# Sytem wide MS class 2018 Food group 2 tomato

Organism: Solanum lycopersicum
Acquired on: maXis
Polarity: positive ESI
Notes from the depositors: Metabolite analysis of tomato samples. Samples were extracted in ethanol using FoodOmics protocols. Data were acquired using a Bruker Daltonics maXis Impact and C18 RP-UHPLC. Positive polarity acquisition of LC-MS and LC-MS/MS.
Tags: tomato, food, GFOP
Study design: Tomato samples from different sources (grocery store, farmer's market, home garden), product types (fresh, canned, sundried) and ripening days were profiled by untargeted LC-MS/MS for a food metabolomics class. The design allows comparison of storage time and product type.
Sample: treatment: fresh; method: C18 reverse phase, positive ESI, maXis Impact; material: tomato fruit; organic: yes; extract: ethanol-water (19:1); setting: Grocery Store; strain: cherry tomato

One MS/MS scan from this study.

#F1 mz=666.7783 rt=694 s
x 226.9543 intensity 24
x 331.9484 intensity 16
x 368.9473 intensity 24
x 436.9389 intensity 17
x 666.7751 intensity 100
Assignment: Likely inorganic or metal-containing ion.
